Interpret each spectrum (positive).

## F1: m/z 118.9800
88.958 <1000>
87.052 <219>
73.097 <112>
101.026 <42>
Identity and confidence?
Reads as inorganic or metal-containing ion. A better scan would help confirm this. Estimated probability 0.78. Elutes at 608 s.

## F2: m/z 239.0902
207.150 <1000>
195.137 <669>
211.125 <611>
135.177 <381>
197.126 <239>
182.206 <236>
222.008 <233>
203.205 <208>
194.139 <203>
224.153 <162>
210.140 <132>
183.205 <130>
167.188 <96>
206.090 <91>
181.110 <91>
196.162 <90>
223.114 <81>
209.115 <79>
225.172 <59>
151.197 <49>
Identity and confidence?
Tentative composition C12H15O5+. A better scan would help confirm this. Much of the strong signal is not assigned to this ion. Elutes at 608 s.

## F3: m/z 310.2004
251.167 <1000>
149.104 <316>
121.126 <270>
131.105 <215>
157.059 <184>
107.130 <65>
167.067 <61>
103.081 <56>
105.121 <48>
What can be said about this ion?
Tentative composition C15H29NNaO4+. This ion alone may not settle the call. Much of the strong signal is not assigned to this ion. Elutes at 612 s.

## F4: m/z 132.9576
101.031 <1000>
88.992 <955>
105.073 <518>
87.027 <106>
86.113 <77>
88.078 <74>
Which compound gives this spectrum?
Reads as inorganic or metal-containing ion. A better scan would help confirm this. Estimated probability 0.73. Elutes at 607 s.

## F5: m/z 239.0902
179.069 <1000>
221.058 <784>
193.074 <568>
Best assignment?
Tentative composition C12H15O5+. A better scan would help confirm this. Much of the strong signal is not assigned to this ion. Elutes at 609 s.

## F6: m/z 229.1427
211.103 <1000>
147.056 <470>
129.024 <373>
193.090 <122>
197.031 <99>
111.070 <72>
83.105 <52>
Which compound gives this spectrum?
Ion formula C12H21O4+; adduct and structure open. A better scan would help confirm this. Much of the strong signal is not assigned to this ion. Elutes at 609 s.

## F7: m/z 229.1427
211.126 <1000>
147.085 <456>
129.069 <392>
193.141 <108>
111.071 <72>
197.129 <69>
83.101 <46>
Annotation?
Tentative composition C12H21O4+. A better scan would help confirm this. Much of the strong signal is not assigned to this ion. Elutes at 612 s.

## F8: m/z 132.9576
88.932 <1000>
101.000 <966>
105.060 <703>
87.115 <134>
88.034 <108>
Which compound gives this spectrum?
Reads as inorganic or metal-containing ion. A better scan would help confirm this. Estimated probability 0.78. Elutes at 609 s.

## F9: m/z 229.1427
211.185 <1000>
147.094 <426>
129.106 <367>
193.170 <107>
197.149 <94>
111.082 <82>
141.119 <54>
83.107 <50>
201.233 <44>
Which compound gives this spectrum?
Tentative composition C12H21O4+. A better scan would help confirm this. Much of the strong signal is not assigned to this ion. Elutes at 611 s.

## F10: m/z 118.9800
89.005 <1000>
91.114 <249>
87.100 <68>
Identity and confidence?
Reads as inorganic or metal-containing ion. A better scan would help confirm this. Estimated probability 0.78. Elutes at 611 s.

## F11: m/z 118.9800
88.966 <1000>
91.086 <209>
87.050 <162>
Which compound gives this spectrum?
Reads as inorganic or metal-containing ion. A better scan would help confirm this. Estimated probability 0.78. Elutes at 607 s.

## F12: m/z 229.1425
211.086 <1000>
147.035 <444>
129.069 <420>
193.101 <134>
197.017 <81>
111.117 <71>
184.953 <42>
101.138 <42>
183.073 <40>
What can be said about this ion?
Tentative composition C12H21O4+. A better scan would help confirm this. Much of the strong signal is not assigned to this ion. Elutes at 608 s.

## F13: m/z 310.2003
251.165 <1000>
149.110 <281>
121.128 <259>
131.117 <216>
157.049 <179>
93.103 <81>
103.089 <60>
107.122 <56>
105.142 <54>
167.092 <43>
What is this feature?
Tentative composition C15H29NNaO4+. This ion alone may not settle the call. Estimated probability 0.69. Elutes at 610 s.
Annotated peaks: 157.049 C7H9O4+; 251.165 C15H23O3+

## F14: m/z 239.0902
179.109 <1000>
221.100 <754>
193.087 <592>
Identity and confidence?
Tentative composition C12H15O5+. A better scan would help confirm this. Much of the strong signal is not assigned to this ion. Elutes at 611 s.

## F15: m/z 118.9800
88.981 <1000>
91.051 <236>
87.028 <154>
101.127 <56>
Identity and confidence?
Reads as inorganic or metal-containing ion. A better scan would help confirm this. Estimated probability 0.78. Elutes at 612 s.

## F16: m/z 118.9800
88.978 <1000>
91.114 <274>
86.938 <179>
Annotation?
Reads as inorganic or metal-containing ion. A better scan would help confirm this. Estimated probability 0.78. Elutes at 609 s.

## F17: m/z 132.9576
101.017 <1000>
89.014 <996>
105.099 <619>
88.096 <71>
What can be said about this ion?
Reads as inorganic or metal-containing ion. A better scan would help confirm this. Estimated probability 0.73. Elutes at 608 s.

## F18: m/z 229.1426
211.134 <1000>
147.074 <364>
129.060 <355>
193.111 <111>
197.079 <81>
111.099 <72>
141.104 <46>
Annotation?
Likely formula C12H20O4 ([M+H]+, ion C12H21O4+). Estimated probability 0.77. Elutes at 610 s.
Annotated peaks: 211.134 C12H19O3+

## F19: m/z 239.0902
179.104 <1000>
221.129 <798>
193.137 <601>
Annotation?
Tentative composition C12H15O5+. A better scan would help confirm this. Much of the strong signal is not assigned to this ion. Elutes at 610 s.

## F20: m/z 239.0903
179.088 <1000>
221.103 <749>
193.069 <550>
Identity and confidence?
Tentative composition C12H15O5+. A better scan would help confirm this. Much of the strong signal is not assigned to this ion. Elutes at 612 s.

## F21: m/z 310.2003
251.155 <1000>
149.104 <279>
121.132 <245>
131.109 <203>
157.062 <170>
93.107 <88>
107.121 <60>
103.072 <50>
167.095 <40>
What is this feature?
Tentative composition C15H29NNaO4+. This ion alone may not settle the call. Much of the strong signal is not assigned to this ion. Elutes at 611 s.

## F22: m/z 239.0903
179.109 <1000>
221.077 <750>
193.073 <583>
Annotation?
Tentative composition C12H15O5+. A better scan would help confirm this. Much of the strong signal is not assigned to this ion. Elutes at 613 s.

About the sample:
Sample origin: Homo sapiens
Acquired on: LTQ Orbitrap Velos (Thermo Scientific)
Preparation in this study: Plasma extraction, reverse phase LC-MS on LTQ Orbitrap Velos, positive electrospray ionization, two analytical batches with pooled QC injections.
Material: maternal plasma
Dataset: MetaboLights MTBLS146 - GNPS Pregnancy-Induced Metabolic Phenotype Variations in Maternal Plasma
Keywords: Homo sapiens
